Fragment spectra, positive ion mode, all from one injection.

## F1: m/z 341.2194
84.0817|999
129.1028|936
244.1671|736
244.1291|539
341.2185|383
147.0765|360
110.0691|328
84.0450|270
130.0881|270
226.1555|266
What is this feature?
Tentatively prolylprolyllysine, NCCCCC(NC(=O)C1CCCN1C(=O)C1CCCN1)C(=O)O or a related isomer (C16H28N4O4, [M+H]+). This scan alone may not settle the call. RT = 62 s.
Chance of each structure for C16H28N4O4 [M+H]+: prolylprolyllysine, NCCCCC(NC(=O)C1CCCN1C(=O)C1CCCN1)C(=O)O 0.32; other 0.68
Peaks: 84.0450 C4H6NO+; 84.0817 C5H10N+; 129.1028 C6H13N2O+; 147.0765 C5H11N2O3+ (C11H18N2O lost); 226.1555 C11H20N3O2+ (C5H9NO2 lost); 244.1291 C10H18N3O4+ (C6H11N lost); 341.2185 C16H29N4O4+ (precursor)

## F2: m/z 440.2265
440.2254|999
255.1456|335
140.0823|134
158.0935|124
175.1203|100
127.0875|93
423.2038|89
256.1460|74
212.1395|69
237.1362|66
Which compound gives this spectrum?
C18H30N7O6+; most likely C18H29N7O6 as [M+H]+. No structure assigned. Likely class: Polypeptides. RT = 63 s.
Chance of each structure for C18H29N7O6 [M+H]+: N=C(N)NCCCC(NC(=O)C1CCCN1C(=O)CNC(=O)C1CCC(=O)N1)C(=O)O (in silico) 0.16; other 0.84
Peaks: 127.0875 C6H11N2O+; 140.0823 C6H10N3O+; 212.1395 C10H18N3O2+; 237.1362 C13H19NO3+•; 255.1456 C11H19N4O3+ (C7H11N3O3 lost); 440.2254 C18H30N7O6+ (precursor)

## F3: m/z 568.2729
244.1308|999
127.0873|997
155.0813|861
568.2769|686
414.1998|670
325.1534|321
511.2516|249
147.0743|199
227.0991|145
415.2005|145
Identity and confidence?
By mass alone: 127.0873 C6H11N2O+. RT = 63 s

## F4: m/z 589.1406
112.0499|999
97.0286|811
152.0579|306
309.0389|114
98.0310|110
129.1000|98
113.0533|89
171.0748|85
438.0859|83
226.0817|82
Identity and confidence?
Tentatively Nc1ccn(C2OC(COP(=O)(O)OC3C(CO)OC(n4cnc5c(=O)[nH]c(N)nc54)C3O)C(O)C2O)c(=O)n1 or a related isomer (C19H25N8O12P, [M+H]+). Likely class: Pyrimidine nucleotides. RT = 63 s.
Chance of each structure for C19H25N8O12P [M+H]+: Nc1ccn(C2OC(COP(=O)(O)OC3C(CO)OC(n4cnc5c(=O)[nH]c(N)nc54)C3O)C(O)C2O)c(=O)n1 0.16; Nc1ccn(C2OC(CO)C(OP(=O)(O)OCC3OC(n4cnc5c(=O)[nH]c(N)nc54)C(O)C3O)C2O)c(=O)n1 0.06; N=c1ccn(C2OC(CO)C(O)C2OP(=O)(O)OCC2OC(n3cnc4c(O)nc(=N)[nH]c43)C(O)C2O)c(O)n1 0.03; other 0.75
Peaks: 97.0286 C5H5O2+; 112.0499 C4H6N3O+

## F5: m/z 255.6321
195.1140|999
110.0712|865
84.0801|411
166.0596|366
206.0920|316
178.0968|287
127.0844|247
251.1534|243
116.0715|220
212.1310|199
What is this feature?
Not annotated. RT = 72 s

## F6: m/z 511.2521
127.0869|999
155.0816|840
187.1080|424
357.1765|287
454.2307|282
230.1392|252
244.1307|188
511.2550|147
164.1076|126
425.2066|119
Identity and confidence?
Tentatively CC(NC(=O)C1CCCN1C(=O)CNC(=O)C1CC(O)CN1C(=O)C1CCCN1C(=O)CN)C(=O)O or a related isomer (C22H34N6O8, [M+H]+). Likely class: Polypeptides. RT = 74 s.
Chance of each structure for C22H34N6O8 [M+H]+: CC(NC(=O)C1CCCN1C(=O)CNC(=O)C1CC(O)CN1C(=O)C1CCCN1C(=O)CN)C(=O)O 0.69; other 0.31
Peaks: 127.0869 C6H11N2O+; 155.0816 C7H11N2O2+; 164.1076 C10H14NO+; 187.1080 C8H15N2O3+; 357.1765 C15H25N4O6+ (C7H10N2O2 lost); 454.2307 C20H32N5O7+ (C2H3NO lost); 511.2550 C22H35N6O8+ (precursor)

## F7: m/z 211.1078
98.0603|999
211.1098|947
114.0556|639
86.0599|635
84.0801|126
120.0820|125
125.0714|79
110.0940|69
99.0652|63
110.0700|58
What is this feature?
Candidate ion formulas, none certain: C10H15N2O3+ (59% of fragment height). Top candidate: [M+H]+ of C10H14N2O3. If C10H15N2O3+: fragment formulas: 125.0714 C6H9N2O+, 114.0556 C5H8NO2+, 98.0603 C5H8NO+, 86.0599 C4H8NO+, 84.0801 C5H10N+. RT = 75 s

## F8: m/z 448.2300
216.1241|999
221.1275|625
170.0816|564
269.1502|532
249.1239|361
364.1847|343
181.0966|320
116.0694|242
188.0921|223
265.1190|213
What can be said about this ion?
C19H34N3O9+; most likely C19H33N3O9 as [M+H]+. No structure assigned. RT = 79 s.
Chance of each structure for C19H33N3O9 [M+H]+: CC(NC(=O)C(NCC(=O)C(O)C(O)C(O)CO)C(C)C)C(=O)N1CCCC1C(=O)O (in silico) 0.18; other 0.82
Peaks: 170.0816 C8H12NO3+; 181.0966 C9H13N2O2+; 188.0921 C8H14NO4+; 216.1241 C10H18NO4+; 221.1275 C12H17N2O2+; 269.1502 C13H21N2O4+ (C6H13NO5 lost)

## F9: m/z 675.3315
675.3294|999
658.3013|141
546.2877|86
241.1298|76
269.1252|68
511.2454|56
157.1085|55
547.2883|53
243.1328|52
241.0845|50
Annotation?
C27H47N8O12+; most likely C27H46N8O12 as [M+H]+. No structure assigned. RT = 84 s.
Chance of each structure for C27H46N8O12 [M+H]+: CC(C)CC(NC(=O)C(CCC(=O)O)NC(=O)C(N)CCCN=C(N)N)C(=O)NC(CCC(=O)O)C(=O)NC(CCC(=O)O)C(=O)O 0.16; CCC(C)C(NC(=O)C(CCC(=O)O)NC(=O)C(N)CCCNC(=N)N)C(=O)NC(CCC(=O)O)C(=O)NC(CCC(=O)O)C(=O)O (in silico) 0.05; other 0.79
Peaks: 157.1085 C6H13N4O+; 241.1298 C10H17N4O3+; 511.2454 C17H35N8O10+ (C10H12O2 lost); 546.2877 C22H40N7O9+ (C5H7NO3 lost); 658.3013 C27H44N7O12+ (NH3 lost); 675.3294 C27H47N8O12+ (precursor)

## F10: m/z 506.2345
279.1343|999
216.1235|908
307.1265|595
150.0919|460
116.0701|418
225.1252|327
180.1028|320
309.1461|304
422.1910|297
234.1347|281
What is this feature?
C21H36N3O11+; most likely C21H35N3O11 as [M+H]+. No structure assigned. RT = 86 s.
Chance of each structure for C21H35N3O11 [M+H]+: CC(C)C(NCC(=O)C(O)C(O)C(O)CO)C(=O)NC(CCC(=O)O)C(=O)N1CCCC1C(=O)O (in silico) 0.13; other 0.87
Peaks: 116.0701 C5H10NO2+; 150.0919 C9H12NO+; 180.1028 C10H14NO2+; 216.1235 C10H18NO4+; 225.1252 C14H15N3+•; 234.1347 C10H20NO5+; 279.1343 C14H19N2O4+; 309.1461 C15H21N2O5+ (C6H15NO6 lost); 422.1910 C20H28N3O7+ (CH8O4 lost)

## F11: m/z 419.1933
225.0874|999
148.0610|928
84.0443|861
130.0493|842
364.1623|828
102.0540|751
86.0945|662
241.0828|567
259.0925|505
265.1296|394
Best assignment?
Best ion formula, uncertain: C20H27N4O6+. RT = 90 s.
Peaks: 84.0443 C4H6NO+; 102.0540 C4H8NO2+; 130.0493 C5H8NO3+; 148.0610 C5H10NO4+; 225.0874 C10H13N2O4+ (C10H14N2O2 lost); 241.0828 C10H13N2O5+ (C10H14N2O lost); 259.0925 C10H15N2O6+ (C10H12N2 lost); 265.1296 C12H17N4O3+ (C8H10O3 lost); 364.1623 C18H24N2O6+•

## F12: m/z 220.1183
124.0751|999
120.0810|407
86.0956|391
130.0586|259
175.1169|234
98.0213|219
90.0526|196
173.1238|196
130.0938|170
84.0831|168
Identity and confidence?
Ion formula C9H18NO5+; adduct and structure open. RT = 90 s

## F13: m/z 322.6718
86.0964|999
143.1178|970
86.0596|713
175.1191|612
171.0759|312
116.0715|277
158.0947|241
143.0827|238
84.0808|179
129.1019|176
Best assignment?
By mass alone: 116.0715 C5H10NO2+, 86.0964 C5H12N+, 86.0596 C4H8NO+, 84.0808 C5H10N+. RT = 91 s

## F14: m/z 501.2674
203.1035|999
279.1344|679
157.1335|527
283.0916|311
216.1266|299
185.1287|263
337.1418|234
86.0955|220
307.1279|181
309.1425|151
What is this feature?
C21H37N6O8+; most likely C21H36N6O8 as [M+H]+. No structure assigned. RT = 93 s.
Peaks: 86.0955 C5H12N+; 157.1335 C8H17N2O+; 185.1287 C9H17N2O2+; 216.1266 C13H16N2O+•; 279.1344 C14H19N2O4+; 283.0916 C12H15N2O6+; 307.1279 C15H19N2O5+ (C6H18N4O3 lost); 337.1418 C19H19N3O3+•

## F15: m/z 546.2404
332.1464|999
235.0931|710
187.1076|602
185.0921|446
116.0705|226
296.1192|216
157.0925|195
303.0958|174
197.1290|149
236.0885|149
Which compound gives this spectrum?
Best ion formula, uncertain: C22H36N5O11+. RT = 100 s.
Peaks: 116.0705 C5H10NO2+; 185.0921 C8H13N2O3+; 187.1076 C8H15N2O3+; 197.1290 C10H17N2O2+; 235.0931 C8H15N2O6+; 236.0885 C7H14N3O6+; 303.0958 C12H17NO8+•

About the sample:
Sample origin: Bacteroides finegoldii
Mass spectrometer: maXis
Study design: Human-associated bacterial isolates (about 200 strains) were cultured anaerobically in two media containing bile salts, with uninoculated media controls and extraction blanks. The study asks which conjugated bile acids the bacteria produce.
Extract: methanol
Method: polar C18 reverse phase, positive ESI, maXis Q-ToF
Material: bacterial culture
Medium: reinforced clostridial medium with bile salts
Time: 72 h anaerobic incubation
Strain: Bacteroides finegoldii CL09T03C10
Title: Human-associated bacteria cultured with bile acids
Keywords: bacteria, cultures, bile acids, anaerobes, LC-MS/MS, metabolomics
